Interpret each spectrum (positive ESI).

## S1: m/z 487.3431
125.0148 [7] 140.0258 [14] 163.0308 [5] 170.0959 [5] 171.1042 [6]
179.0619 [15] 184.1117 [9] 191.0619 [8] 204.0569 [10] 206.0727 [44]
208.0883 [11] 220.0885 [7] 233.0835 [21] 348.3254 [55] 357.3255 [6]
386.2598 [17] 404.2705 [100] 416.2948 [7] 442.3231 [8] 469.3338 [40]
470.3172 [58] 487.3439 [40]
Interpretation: Neutral losses: NH3 to 470.3172, H2O to 469.3338. Ranked ion formulas (unconfirmed): C30H48ClN2O+ (100% of fragment height). Retention 2269 s.

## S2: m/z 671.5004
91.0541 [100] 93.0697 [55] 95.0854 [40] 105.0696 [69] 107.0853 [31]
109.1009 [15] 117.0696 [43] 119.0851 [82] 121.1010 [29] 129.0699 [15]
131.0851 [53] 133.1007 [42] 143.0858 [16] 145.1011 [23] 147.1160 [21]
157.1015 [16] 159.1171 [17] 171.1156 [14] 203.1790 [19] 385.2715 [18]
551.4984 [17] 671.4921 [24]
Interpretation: Best ion formula, uncertain: C45H67O4+. Retention 2275 s.
Peaks: 91.0541: C7H7+ | 93.0697: C7H9+ | 95.0854: C7H11+ | 105.0696: C8H9+ | 107.0853: C8H11+ | 109.1009: C8H13+ | 117.0696: C9H9+ | 119.0851: C9H11+ | 121.1010: C9H13+ | 129.0699: C10H9+ | 131.0851: C10H11+ | 133.1007: C10H13+ | 143.0858: C11H11+ | 145.1011: C11H13+ | 147.1160: C11H15+ | 157.1015: C12H13+ | 159.1171: C12H15+ | 171.1156: C13H15+ | 203.1790: C15H23+ | 385.2715: C25H37O3+

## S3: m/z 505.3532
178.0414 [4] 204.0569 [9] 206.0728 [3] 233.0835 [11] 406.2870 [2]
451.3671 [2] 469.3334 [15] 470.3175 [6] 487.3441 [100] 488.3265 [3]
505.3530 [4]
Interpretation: Neutral losses: H2O to 487.3441, 2 H2O to 469.3334. Ranked ion formulas (unconfirmed): C30H50ClN2O2+ (100% of fragment height). Retention 2276 s.

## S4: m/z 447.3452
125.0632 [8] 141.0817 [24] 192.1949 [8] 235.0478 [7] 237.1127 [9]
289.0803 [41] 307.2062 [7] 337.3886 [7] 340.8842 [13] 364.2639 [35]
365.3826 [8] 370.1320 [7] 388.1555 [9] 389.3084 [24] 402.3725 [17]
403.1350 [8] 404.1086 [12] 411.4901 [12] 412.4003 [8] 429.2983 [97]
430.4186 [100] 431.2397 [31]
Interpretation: Best ion formula, uncertain: C28H47O4+. Much of the strong signal is not assigned to this ion. Retention 2278 s.

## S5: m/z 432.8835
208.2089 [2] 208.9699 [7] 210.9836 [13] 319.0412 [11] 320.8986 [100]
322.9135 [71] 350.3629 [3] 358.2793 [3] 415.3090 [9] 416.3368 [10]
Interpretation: Reads as inorganic or metal-containing ion. A better scan would help confirm this. Confidence 0.78. Retention 2280 s.

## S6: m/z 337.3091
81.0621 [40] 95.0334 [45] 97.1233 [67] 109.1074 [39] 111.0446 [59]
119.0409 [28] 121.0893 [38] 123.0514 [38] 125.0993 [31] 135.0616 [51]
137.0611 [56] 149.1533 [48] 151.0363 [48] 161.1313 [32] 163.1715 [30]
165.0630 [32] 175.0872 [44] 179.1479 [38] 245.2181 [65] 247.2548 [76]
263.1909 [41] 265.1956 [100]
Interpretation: Ion formula C22H41O2+; adduct and structure open. A better scan would help confirm this. Much of the strong signal is not assigned to this ion. Retention 2284 s.

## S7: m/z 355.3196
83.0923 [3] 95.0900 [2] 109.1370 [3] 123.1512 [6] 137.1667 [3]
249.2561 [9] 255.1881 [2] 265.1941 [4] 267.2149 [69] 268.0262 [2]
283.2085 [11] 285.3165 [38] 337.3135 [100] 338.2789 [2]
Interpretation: Ion formula C22H43O3+; adduct and structure open. A better scan would help confirm this. Retention 2285 s.

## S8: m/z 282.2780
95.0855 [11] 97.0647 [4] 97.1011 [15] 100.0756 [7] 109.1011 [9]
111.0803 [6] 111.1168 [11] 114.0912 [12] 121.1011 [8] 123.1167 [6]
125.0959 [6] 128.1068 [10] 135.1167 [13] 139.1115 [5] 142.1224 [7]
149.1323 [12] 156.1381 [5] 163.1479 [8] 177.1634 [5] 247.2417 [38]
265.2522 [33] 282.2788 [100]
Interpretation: A weak lead: FA 18:1 amide, C18H35NO, [M+H]+. Confidence 0.53. Retention 2287 s.
Peaks: 95.0855: C7H11+ | 97.0647: C6H9O+ | 97.1011: C7H13+ | 100.0756: C5H10NO+ | 109.1011: C8H13+ | 111.0803: C7H11O+ | 111.1168: C8H15+ | 114.0912: C6H12NO+ | 121.1011: C9H13+ | 123.1167: C9H15+ | 125.0959: C8H13O+ | 128.1068: C7H14NO+ | 135.1167: C10H15+ | 139.1115: C9H15O+ | 142.1224: C8H16NO+ | 149.1323: C11H17+ | 156.1381: C9H18NO+ | 247.2417: C18H31+ | 265.2522: C18H33O+ | 282.2788: C18H36NO+ (precursor)

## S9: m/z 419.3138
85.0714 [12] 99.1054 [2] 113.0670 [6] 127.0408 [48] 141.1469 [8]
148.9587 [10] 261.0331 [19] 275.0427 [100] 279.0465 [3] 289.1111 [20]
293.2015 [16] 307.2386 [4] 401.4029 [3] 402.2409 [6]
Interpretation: Best ion formula, uncertain: C26H43O4+. A better scan would help confirm this. Much of the strong signal is not assigned to this ion. Retention 2289 s.

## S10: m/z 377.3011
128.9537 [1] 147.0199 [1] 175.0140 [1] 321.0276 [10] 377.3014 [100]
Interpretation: Ion formula C22H42NaO3+; adduct and structure open. This ion alone may not settle the call. Retention 2289 s.

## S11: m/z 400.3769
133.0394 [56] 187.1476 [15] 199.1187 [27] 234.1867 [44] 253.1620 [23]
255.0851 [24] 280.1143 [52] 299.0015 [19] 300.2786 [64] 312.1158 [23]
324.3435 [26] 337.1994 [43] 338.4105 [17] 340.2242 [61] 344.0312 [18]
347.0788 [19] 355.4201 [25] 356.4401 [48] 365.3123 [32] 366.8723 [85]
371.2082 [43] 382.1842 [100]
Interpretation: Best ion formula, uncertain: C24H50NO3+. Retention 2292 s.

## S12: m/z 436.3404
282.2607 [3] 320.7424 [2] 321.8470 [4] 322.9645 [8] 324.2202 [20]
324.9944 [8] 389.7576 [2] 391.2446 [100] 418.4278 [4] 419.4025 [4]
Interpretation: Best ion formula, uncertain: C26H46NO4+. A better scan would help confirm this. Much of the strong signal is not assigned to this ion. Retention 2302 s.

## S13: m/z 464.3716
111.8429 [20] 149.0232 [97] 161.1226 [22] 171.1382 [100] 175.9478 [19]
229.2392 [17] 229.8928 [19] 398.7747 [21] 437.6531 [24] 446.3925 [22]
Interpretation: C28H50NO4+; most likely C28H46O4 as [M+NH4]+. No structure assigned. Class: Benzene and substituted derivatives. Confidence 0.70. Retention 2315 s.
Ranked candidates for C28H46O4 [M+NH4]+: Didecyl phthalate, CCCCCCCCCCOC(=O)c1ccccc1C(=O)OCCCCCCCCCC 0.30 | not listed 0.70
Peaks: 149.0232: C8H5O3+ | 171.1382: C10H19O2+

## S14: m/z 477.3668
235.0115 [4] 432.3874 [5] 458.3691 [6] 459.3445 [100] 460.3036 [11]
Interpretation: Best ion formula, uncertain: C28H49N2O4+. A better scan would help confirm this. Much of the strong signal is not assigned to this ion. Retention 2320 s.

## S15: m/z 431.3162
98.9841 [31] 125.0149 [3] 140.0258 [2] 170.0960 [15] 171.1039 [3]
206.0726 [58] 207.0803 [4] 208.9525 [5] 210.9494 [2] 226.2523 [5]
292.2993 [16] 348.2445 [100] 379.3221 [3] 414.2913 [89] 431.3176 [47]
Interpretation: Neutral losses: NH3 to 414.2913. Low-mass fragments fit 170.0960 C12H12N+. Ranked ion formulas (unconfirmed): C27H44ClN2+ (83% of fragment height). Retention 2320 s.

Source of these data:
Organism or sample type: Mus musculus
Mass spectrometer: LTQ Orbitrap Velos
Time: 4 days
Strain: C57BL/6J
Treatment: mock (PBS)
Method: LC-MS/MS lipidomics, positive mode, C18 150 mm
Material: brain cortex
Extract: MPLEx chloroform/methanol, lipid phase
Dataset: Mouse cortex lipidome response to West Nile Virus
